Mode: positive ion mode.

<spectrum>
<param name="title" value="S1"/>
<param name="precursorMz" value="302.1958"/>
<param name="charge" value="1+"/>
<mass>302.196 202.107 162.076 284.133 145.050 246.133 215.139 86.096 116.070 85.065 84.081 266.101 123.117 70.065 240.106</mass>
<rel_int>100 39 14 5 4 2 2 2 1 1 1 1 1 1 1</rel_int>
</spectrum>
[M+H]+ of C15H27NO5, probably CC1(C)CC(O)CC(C)(C)N1CCOC(=O)CCC(=O)O. Elutes at 7.5 min.
Structure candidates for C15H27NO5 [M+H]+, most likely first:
- 0.72 CC1(C)CC(O)CC(C)(C)N1CCOC(=O)CCC(=O)O
- 0.28 something else
Annotated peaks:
- m/z 145.050 C6H9O4+
- m/z 162.076 C6H12NO4+
- m/z 202.107 C9H16NO4+
- m/z 302.196 C15H28NO5+ (precursor)

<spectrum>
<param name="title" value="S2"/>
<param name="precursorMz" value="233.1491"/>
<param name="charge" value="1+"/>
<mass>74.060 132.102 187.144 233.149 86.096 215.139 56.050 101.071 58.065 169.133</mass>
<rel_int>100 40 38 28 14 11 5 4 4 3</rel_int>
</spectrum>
C10H21N2O4+; most likely C10H20N2O4 as [M+H]+. No structure assigned. Elutes at 7.5 min.
Structure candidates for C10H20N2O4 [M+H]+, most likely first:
- 0.30 Threonylleucine, CC(C)CC(NC(=O)C(N)C(C)O)C(=O)O
- 0.10 Thr-Ile, CCC(C)C(NC(=O)C(N)C(C)O)C(=O)O
- 0.60 something else
Annotated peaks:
- m/z 56.050 C3H6N+
- m/z 74.060 C3H8NO+
- m/z 86.096 C5H12N+
- m/z 101.071 C4H9N2O+
- m/z 132.102 C6H14NO2+
- m/z 187.144 C9H19N2O2+
- m/z 215.139 C10H19N2O3+
- m/z 233.149 C10H21N2O4+ (precursor)

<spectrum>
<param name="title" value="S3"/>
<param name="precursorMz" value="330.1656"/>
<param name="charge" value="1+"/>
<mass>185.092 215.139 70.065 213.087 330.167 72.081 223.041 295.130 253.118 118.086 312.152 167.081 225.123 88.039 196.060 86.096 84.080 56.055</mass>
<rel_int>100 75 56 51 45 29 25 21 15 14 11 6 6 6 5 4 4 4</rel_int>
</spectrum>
[M+H]+ of C14H23N3O6; a weak lead is Asp-Pro-Val, CC(C)C(NC(=O)C1CCCN1C(=O)C(N)CC(=O)O)C(=O)O or something close to it. Elutes at 7.5 min.
Structure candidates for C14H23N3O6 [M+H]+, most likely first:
- 0.66 Asp-Pro-Val, CC(C)C(NC(=O)C1CCCN1C(=O)C(N)CC(=O)O)C(=O)O
- 0.34 something else
Annotated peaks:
- m/z 70.065 C4H8N+
- m/z 72.081 C4H10N+
- m/z 88.039 C3H6NO2+
- m/z 118.086 C5H12NO2+
- m/z 167.081 C8H11N2O2+
- m/z 185.092 C8H13N2O3+
- m/z 196.060 C9H10NO4+
- m/z 213.087 C9H13N2O4+
- m/z 215.139 C10H19N2O3+
- m/z 225.123 C11H17N2O3+
- m/z 253.118 C12H17N2O4+
- m/z 295.130 C14H19N2O5+
- m/z 330.167 C14H24N3O6+ (precursor)

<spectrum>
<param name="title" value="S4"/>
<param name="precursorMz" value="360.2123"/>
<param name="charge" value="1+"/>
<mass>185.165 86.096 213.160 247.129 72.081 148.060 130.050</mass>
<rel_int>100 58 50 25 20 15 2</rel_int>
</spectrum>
[M+H]+ of C16H29N3O6; a weak lead is Ile-Val-Glu, CCC(C)C(N)C(=O)NC(C(=O)NC(CCC(=O)O)C(=O)O)C(C)C or something close to it. Elutes at 7.6 min.
Structure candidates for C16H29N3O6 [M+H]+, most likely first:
- 0.18 Leu-Val-Glu, CC(C)CC(N)C(=O)NC(C(=O)NC(CCC(=O)O)C(=O)O)C(C)C
- 0.09 Ile-Val-Glu, CCC(C)C(N)C(=O)NC(C(=O)NC(CCC(=O)O)C(=O)O)C(C)C
- 0.04 Val-Leu-Glu, CC(C)CC(NC(=O)C(N)C(C)C)C(=O)NC(CCC(=O)O)C(=O)O
- 0.69 something else
Annotated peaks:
- m/z 72.081 C4H10N+
- m/z 86.096 C5H12N+
- m/z 148.060 C5H10NO4+
- m/z 185.165 C10H21N2O+
- m/z 213.160 C11H21N2O2+
- m/z 247.129 C10H19N2O5+

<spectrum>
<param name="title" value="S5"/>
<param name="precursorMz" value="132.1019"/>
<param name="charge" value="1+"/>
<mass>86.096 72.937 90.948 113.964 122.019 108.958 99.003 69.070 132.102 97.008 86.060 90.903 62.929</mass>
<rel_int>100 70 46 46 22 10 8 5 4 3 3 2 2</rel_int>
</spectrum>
[M+H]+ of C6H13NO2; a weak lead is Leucine, CC(C)CC(N)C(=O)O or something close to it. Some main peaks are unassigned, so the spectrum may be mixed. Elutes at 7.6 min.

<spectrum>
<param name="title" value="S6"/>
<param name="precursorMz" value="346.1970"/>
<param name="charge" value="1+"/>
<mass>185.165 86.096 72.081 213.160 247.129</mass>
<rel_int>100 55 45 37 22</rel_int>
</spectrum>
C15H28N3O6+; most likely C15H27N3O6 as [M+H]+. No structure assigned. Elutes at 7.7 min.
Structure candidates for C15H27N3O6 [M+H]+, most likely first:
- 0.30 Leu-Val-Asp, CC(C)CC(N)C(=O)NC(C(=O)NC(CC(=O)O)C(=O)O)C(C)C
- 0.10 Ile-Val-Asp, CCC(C)C(N)C(=O)NC(C(=O)NC(CC(=O)O)C(=O)O)C(C)C
- 0.60 something else
Annotated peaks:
- m/z 72.081 C4H10N+
- m/z 86.096 C5H12N+
- m/z 185.165 C10H21N2O+
- m/z 213.160 C11H21N2O2+
- m/z 247.129 C10H19N2O5+

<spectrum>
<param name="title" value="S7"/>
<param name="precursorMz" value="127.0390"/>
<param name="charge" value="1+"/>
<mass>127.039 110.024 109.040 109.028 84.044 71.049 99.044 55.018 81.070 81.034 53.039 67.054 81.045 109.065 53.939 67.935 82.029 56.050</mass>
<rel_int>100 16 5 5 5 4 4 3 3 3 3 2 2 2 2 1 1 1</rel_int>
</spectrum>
The ion is C6H7O3+. Elutes at 7.8 min.

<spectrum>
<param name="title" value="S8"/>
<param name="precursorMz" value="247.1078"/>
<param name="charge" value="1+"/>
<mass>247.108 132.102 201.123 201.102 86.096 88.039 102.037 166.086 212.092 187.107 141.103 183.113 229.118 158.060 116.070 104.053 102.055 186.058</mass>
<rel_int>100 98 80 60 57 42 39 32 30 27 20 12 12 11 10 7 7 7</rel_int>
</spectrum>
C13H15N2O3+; most likely C13H14N2O3 as [M+H]+. No structure assigned. Elutes at 7.8 min.

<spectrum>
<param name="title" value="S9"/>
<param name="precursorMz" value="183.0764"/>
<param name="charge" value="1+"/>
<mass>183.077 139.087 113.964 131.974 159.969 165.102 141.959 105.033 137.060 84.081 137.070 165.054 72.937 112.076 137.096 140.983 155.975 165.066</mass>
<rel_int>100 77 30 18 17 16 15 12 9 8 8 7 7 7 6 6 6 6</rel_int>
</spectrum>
C8H11N2O3+; most likely C8H10N2O3 as [M+H]+. No structure assigned. A better scan would help confirm this. Elutes at 7.8 min.
Annotated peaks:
- m/z 84.081 C5H10N+
- m/z 105.033 C7H5O+
- m/z 112.076 C6H10NO+
- m/z 137.070 C7H9N2O+
- m/z 139.087 C7H11N2O+
- m/z 165.066 C8H9N2O2+
- m/z 183.077 C8H11N2O3+ (precursor)

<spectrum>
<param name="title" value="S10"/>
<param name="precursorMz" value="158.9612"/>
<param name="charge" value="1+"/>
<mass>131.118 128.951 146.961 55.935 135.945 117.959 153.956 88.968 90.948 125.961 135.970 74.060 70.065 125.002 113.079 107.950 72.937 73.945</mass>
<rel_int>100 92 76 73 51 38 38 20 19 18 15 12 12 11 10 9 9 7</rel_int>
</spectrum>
Reads as inorganic or metal-containing ion. Elutes at 7.8 min.

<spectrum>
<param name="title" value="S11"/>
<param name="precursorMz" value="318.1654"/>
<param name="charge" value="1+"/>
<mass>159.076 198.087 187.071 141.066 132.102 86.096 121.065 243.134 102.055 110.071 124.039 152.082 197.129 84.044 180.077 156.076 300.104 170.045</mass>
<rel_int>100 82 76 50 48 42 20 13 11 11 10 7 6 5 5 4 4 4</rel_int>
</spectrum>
[M+H]+ of C13H23N3O6; a weak lead is Gly-Glu-Leu, CC(C)CC(NC(=O)C(CCC(=O)O)NC(=O)CN)C(=O)O or something close to it. Elutes at 7.8 min.
Structure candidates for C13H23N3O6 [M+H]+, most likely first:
- 0.33 Gly-Glu-Leu, CC(C)CC(NC(=O)C(CCC(=O)O)NC(=O)CN)C(=O)O
- 0.09 Gly-Glu-Ile, CCC(C)C(NC(=O)C(CCC(=O)O)NC(=O)CN)C(=O)O
- 0.58 something else
Annotated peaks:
- m/z 84.044 C4H6NO+
- m/z 86.096 C5H12N+
- m/z 102.055 C4H8NO2+
- m/z 110.071 C5H8N3+
- m/z 121.065 C8H9O+
- m/z 124.039 C6H6NO2+
- m/z 132.102 C6H14NO2+
- m/z 141.066 C6H9N2O2+
- m/z 152.082 C7H10N3O+
- m/z 156.076 C6H10N3O2+
- m/z 159.076 C6H11N2O3+
- m/z 187.071 C7H11N2O4+
- m/z 197.129 C10H17N2O2+
- m/z 198.087 C8H12N3O3+
- m/z 243.134 C11H19N2O4+

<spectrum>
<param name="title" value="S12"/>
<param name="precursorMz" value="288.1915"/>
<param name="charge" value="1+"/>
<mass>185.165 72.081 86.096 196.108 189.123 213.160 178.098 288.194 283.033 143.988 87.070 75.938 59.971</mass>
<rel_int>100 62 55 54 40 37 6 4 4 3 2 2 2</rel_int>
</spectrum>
[M+H]+ of C13H25N3O4; a weak lead is Ile-Val-Gly, CCC(C)C(N)C(=O)NC(C(=O)NCC(=O)O)C(C)C or something close to it. Elutes at 7.8 min.
Structure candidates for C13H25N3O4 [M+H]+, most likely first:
- 0.43 Ile-Val-Gly, CCC(C)C(N)C(=O)NC(C(=O)NCC(=O)O)C(C)C
- 0.04 Val-Ile-Gly, CCC(C)C(NC(=O)C(N)C(C)C)C(=O)NCC(=O)O
- 0.53 something else
Annotated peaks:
- m/z 72.081 C4H10N+
- m/z 86.096 C5H12N+
- m/z 185.165 C10H21N2O+
- m/z 189.123 C8H17N2O3+
- m/z 213.160 C11H21N2O2+
- m/z 288.194 C13H26N3O4+ (precursor)

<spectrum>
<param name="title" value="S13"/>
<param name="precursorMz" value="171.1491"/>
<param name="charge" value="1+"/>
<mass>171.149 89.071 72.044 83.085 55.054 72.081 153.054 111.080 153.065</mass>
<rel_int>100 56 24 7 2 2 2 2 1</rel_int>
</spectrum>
C9H19N2O+; most likely C9H18N2O as [M+H]+. No structure assigned. Elutes at 7.9 min.
Structure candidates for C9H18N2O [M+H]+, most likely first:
- 0.28 3-Cyclohexyl-1,1-dimethylurea, CN(C)C(=O)NC1CCCCC1
- 0.72 something else
Annotated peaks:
- m/z 72.044 C3H6NO+
- m/z 83.085 C6H11+
- m/z 89.071 C3H9N2O+
- m/z 171.149 C9H19N2O+ (precursor)

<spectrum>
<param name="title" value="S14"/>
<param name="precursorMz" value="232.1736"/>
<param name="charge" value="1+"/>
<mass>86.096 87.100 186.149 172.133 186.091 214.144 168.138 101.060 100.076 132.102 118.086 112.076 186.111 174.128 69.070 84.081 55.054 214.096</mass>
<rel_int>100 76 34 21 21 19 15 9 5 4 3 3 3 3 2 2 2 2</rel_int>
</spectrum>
[M+H]+ of C11H22N2O3; a weak lead is H-Ile-Val-OH, CCC(C)C(N)C(=O)NC(C(=O)O)C(C)C or something close to it. The selected precursor is its M+1 isotope peak. Elutes at 7.9 min.

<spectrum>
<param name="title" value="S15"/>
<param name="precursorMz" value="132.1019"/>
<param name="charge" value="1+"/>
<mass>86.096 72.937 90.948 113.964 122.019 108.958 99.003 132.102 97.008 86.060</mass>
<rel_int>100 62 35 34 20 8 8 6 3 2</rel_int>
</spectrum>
The ion is C6H14NO2+. May be an in-source fragment. Some main peaks are unassigned, so the spectrum may be mixed. Elutes at 7.9 min.

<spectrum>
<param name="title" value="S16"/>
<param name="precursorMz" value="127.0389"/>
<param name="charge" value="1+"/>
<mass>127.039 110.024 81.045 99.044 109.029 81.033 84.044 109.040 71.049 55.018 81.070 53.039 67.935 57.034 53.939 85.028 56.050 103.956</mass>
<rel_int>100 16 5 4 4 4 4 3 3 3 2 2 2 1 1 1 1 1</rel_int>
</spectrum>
The ion is C6H7O3+. Elutes at 7.9 min.

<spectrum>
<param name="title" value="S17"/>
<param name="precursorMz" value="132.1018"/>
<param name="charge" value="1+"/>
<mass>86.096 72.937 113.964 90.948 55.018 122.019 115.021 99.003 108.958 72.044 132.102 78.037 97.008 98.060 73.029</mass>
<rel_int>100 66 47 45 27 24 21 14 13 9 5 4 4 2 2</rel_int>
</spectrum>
The ion is C6H14NO2+. May be an in-source fragment. Some main peaks are unassigned, so the spectrum may be mixed. Elutes at 8.0 min.

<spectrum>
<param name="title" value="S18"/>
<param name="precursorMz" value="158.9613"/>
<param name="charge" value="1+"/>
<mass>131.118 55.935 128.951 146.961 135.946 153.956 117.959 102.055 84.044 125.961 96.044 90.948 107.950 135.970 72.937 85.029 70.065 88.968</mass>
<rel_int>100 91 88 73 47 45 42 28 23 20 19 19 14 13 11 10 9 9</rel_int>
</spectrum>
Reads as inorganic or metal-containing ion. Elutes at 8.0 min.

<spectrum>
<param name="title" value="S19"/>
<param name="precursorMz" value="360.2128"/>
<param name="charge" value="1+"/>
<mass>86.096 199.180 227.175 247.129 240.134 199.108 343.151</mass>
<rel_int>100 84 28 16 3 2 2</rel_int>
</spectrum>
C16H30N3O6+; most likely C16H29N3O6 as [M+H]+. No structure assigned. Elutes at 8.0 min.
Structure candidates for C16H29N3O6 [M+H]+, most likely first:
- 0.11 Ile-Ile-Asp, CCC(C)C(N)C(=O)NC(C(=O)NC(CC(=O)O)C(=O)O)C(C)CC
- 0.09 Ile-Leu-Asp, CCC(C)C(N)C(=O)NC(CC(C)C)C(=O)NC(CC(=O)O)C(=O)O
- 0.08 Leu-Ile-Asp, CCC(C)C(NC(=O)C(N)CC(C)C)C(=O)NC(CC(=O)O)C(=O)O
- 0.06 Leu-Leu-Asp, CC(C)CC(N)C(=O)NC(CC(C)C)C(=O)NC(CC(=O)O)C(=O)O
- 0.66 something else
Annotated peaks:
- m/z 86.096 C5H12N+
- m/z 199.180 C11H23N2O+
- m/z 227.175 C12H23N2O2+
- m/z 247.129 C10H19N2O5+

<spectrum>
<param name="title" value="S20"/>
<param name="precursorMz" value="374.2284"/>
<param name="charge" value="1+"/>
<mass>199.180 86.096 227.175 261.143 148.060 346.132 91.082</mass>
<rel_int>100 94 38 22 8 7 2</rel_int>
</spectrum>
[M+H]+ of C17H31N3O6; a weak lead is Ile-Leu-Glu, CCC(C)C(N)C(=O)NC(CC(C)C)C(=O)NC(CCC(=O)O)C(=O)O or something close to it. Elutes at 8.1 min.
Structure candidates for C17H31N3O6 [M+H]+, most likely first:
- 0.06 Ile-Ile-Glu, CCC(C)C(N)C(=O)NC(C(=O)NC(CCC(=O)O)C(=O)O)C(C)CC
- 0.06 Leu-Leu-Glu, CC(C)CC(N)C(=O)NC(CC(C)C)C(=O)NC(CCC(=O)O)C(=O)O
- 0.05 Ile-Leu-Glu, CCC(C)C(N)C(=O)NC(CC(C)C)C(=O)NC(CCC(=O)O)C(=O)O
- 0.83 something else
Annotated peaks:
- m/z 86.096 C5H12N+
- m/z 148.060 C5H10NO4+
- m/z 199.180 C11H23N2O+
- m/z 227.175 C12H23N2O2+
- m/z 261.143 C11H21N2O5+

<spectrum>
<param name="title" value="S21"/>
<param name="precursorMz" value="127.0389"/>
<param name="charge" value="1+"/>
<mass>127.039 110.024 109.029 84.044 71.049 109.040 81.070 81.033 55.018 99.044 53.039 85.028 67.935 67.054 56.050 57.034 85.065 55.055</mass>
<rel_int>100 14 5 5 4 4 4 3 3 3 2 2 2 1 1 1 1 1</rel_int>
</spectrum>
The ion is C6H7O3+. Elutes at 8.2 min.

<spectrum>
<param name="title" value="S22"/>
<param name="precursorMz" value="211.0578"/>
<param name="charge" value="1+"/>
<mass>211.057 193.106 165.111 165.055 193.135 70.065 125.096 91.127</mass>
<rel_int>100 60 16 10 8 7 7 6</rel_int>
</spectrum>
No confident formula. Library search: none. Elutes at 8.2 min.

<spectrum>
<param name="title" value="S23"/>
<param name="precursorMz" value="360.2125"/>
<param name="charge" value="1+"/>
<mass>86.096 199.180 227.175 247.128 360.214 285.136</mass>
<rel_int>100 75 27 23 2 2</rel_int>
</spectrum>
C16H30N3O6+; most likely C16H29N3O6 as [M+H]+. No structure assigned. Elutes at 8.2 min.
Structure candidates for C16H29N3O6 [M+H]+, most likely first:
- 0.11 Ile-Ile-Asp, CCC(C)C(N)C(=O)NC(C(=O)NC(CC(=O)O)C(=O)O)C(C)CC
- 0.09 Ile-Leu-Asp, CCC(C)C(N)C(=O)NC(CC(C)C)C(=O)NC(CC(=O)O)C(=O)O
- 0.08 Leu-Ile-Asp, CCC(C)C(NC(=O)C(N)CC(C)C)C(=O)NC(CC(=O)O)C(=O)O
- 0.06 Leu-Leu-Asp, CC(C)CC(N)C(=O)NC(CC(C)C)C(=O)NC(CC(=O)O)C(=O)O
- 0.66 something else
Annotated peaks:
- m/z 86.096 C5H12N+
- m/z 199.180 C11H23N2O+
- m/z 227.175 C12H23N2O2+
- m/z 247.128 C10H19N2O5+
- m/z 360.214 C16H30N3O6+ (precursor)

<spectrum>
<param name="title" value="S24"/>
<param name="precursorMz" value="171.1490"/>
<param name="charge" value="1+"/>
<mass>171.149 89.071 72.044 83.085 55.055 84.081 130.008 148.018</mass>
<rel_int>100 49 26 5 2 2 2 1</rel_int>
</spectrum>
C9H19N2O+; most likely C9H18N2O as [M+H]+. No structure assigned. Elutes at 8.2 min.
Structure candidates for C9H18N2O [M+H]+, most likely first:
- 0.28 3-Cyclohexyl-1,1-dimethylurea, CN(C)C(=O)NC1CCCCC1
- 0.72 something else
Annotated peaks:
- m/z 72.044 C3H6NO+
- m/z 83.085 C6H11+
- m/z 89.071 C3H9N2O+
- m/z 171.149 C9H19N2O+ (precursor)

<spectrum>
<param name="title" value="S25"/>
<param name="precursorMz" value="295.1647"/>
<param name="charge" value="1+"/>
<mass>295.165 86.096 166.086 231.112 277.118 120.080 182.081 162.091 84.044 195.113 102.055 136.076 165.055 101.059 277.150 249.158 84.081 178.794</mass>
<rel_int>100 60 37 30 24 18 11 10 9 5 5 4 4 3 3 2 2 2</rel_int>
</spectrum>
[M+H]+ of C15H22N2O4; a weak lead is H-Leu-Tyr-OH, CC(C)CC(N)C(=O)NC(Cc1ccc(O)cc1)C(=O)O or something close to it. Elutes at 8.3 min.
Structure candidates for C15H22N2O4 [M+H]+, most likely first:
- 0.54 H-Leu-Tyr-OH, CC(C)CC(N)C(=O)NC(Cc1ccc(O)cc1)C(=O)O
- 0.11 Ile-Tyr, CCC(C)C(N)C(=O)NC(Cc1ccc(O)cc1)C(=O)O
- 0.35 something else
Annotated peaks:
- m/z 84.044 C4H6NO+
- m/z 86.096 C5H12N+
- m/z 101.059 C5H9O2+
- m/z 102.055 C4H8NO2+
- m/z 120.080 C8H10N+
- m/z 136.076 C8H10NO+
- m/z 162.091 C10H12NO+
- m/z 165.055 C9H9O3+
- m/z 166.086 C9H12NO2+
- m/z 182.081 C9H12NO3+
- m/z 195.113 C10H15N2O2+
- m/z 231.112 C13H15N2O2+
- m/z 295.165 C15H23N2O4+ (precursor)

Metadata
Organism: Homo sapiens
Run details: method: LC-MS/MS positive, data-dependent MS2 setting IE0; treatment: vegan diet; extract: wet; material: stool
Dataset: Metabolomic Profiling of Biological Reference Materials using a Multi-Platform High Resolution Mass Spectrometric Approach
